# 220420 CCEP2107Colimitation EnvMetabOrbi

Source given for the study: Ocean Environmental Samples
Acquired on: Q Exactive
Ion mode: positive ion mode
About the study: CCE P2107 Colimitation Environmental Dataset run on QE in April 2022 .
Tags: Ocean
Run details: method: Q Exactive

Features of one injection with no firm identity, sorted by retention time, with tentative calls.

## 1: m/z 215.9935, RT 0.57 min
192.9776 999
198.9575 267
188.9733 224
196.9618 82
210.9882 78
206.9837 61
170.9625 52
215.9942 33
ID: Likely inorganic or metal-containing ion.

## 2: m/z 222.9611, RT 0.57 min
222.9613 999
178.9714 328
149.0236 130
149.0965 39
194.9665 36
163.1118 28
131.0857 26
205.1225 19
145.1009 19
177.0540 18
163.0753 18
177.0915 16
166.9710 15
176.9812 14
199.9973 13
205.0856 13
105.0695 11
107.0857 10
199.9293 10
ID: Precursor loses CO to 194.9665, CO2 to 178.9714. No formula scored well. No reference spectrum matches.

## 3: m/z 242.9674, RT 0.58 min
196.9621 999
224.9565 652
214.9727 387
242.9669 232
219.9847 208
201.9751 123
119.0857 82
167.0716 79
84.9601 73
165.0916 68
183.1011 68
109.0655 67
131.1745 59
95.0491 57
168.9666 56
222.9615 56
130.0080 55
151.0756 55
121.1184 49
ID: Likely inorganic or metal-containing ion.

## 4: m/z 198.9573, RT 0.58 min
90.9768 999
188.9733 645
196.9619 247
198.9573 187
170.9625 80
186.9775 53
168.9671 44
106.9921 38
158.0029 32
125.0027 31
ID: Likely inorganic or metal-containing ion. This scan alone may not settle the call.

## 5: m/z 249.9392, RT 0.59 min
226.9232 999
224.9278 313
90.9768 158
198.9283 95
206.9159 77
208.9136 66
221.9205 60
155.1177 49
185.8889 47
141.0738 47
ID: Likely inorganic or metal-containing ion.

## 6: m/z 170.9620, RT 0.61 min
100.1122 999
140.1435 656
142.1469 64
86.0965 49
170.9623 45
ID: No formula scored well. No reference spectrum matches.

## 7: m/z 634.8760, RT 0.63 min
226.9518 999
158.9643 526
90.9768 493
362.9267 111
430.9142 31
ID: Likely inorganic or metal-containing ion.

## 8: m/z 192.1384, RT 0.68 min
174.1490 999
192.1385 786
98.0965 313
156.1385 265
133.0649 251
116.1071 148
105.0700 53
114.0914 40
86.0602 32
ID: Precursor loses C3H9N to 133.0649. Tentative composition C12H18NO+. This scan alone may not settle the call.

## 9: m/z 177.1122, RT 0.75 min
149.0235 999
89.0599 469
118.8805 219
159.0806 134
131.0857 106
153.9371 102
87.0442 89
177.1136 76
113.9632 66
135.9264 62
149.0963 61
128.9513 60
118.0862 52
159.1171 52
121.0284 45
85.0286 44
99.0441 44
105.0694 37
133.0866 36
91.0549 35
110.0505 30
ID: Ion C8H17O4+, likely [M+H]+ of C8H16O4; structure open. Much of the strong signal is not assigned to this ion.

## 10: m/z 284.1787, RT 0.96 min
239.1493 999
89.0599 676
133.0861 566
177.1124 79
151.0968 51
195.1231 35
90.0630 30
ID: Ion C12H27O7+, likely [M+H]+ of C12H26O7; structure open. The selected precursor is its M+1 isotope peak.

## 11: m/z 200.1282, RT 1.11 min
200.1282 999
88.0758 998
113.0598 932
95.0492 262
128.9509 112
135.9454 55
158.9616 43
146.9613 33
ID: Ion C10H18NO3+, likely [M+H]+ of C10H17NO3; structure open.

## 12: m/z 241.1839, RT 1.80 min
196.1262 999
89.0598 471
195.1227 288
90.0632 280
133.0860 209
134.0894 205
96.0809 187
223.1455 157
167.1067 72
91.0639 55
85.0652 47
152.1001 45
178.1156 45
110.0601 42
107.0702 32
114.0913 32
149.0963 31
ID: Precursor loses C2H7N to 196.1262. The ion is C10H26NO5+. The selected precursor is its M+1 isotope peak.

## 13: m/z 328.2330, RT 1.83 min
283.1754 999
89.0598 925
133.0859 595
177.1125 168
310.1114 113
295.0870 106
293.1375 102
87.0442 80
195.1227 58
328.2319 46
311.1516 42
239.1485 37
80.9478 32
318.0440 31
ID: Precursor loses C2H7N to 283.1754. Peaks explained: 283.1754 C12H27O7+, 89.0598 C4H9O2+. Tentatively CCOCCOCCOCCOCCOCCOCCO (C14H30O7, [M+NH4]+). Likely class: Organooxygen compounds.
Structure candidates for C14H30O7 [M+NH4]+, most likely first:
  CCOCCOCCOCCOCCOCCOCCO, p=0.62
  something else, p=0.38

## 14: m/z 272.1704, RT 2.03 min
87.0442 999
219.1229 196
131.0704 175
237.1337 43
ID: Ion C10H26NO7+, likely [M+NH4]+ of C10H22O7; structure open.

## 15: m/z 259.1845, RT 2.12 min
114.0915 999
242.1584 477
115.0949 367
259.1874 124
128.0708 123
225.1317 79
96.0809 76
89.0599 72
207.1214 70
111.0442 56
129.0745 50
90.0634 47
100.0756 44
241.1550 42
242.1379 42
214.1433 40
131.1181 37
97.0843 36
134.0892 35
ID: Precursor loses NH3 to 242.1584. Tentative composition C12H24N3O3+. The selected precursor is its M+1 isotope peak.

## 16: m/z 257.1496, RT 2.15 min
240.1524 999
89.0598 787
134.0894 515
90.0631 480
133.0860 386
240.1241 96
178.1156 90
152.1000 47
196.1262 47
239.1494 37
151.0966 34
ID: The ion is C12H21N2O4+. Another ion of the same compound would help confirm this. Much of the strong signal is not assigned to this ion.

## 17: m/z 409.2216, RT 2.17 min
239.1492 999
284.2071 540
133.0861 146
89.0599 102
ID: By mass alone: 89.0599 C4H9O2+. No formula scored well. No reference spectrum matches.

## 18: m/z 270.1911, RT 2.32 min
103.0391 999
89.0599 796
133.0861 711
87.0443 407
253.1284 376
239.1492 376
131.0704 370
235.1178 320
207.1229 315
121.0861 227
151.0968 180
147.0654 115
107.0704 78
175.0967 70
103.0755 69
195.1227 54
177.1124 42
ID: Precursor loses CH5N to 239.1492. By mass alone: 151.0968 C6H15O4+, 121.0861 C5H13O3+, 107.0704 C4H11O3+. No formula scored well. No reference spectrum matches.

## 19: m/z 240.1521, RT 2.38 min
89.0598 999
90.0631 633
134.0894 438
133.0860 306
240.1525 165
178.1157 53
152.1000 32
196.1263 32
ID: No formula scored well. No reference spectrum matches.

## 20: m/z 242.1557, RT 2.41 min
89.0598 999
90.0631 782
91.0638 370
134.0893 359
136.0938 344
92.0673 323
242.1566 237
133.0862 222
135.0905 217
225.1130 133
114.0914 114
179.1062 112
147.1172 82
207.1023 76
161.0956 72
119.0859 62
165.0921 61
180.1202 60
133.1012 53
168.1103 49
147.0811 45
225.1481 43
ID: By mass alone: 147.1172 C11H15+, 119.0859 C9H11+, 114.0914 C6H12NO+. No formula scored well. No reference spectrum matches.

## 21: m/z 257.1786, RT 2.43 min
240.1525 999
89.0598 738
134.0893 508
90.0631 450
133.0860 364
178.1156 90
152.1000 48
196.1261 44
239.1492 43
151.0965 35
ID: Precursor loses NH3 to 240.1525. No formula scored well. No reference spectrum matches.

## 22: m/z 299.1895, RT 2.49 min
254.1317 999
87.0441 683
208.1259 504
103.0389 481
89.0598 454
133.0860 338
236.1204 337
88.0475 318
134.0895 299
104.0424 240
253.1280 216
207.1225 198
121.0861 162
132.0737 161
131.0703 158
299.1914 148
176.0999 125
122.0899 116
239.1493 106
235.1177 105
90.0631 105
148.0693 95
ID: Precursor loses C2H7N to 254.1317, C3H9NO2 to 208.1259. The ion is C12H28NO7+. The selected precursor is its M+1 isotope peak.
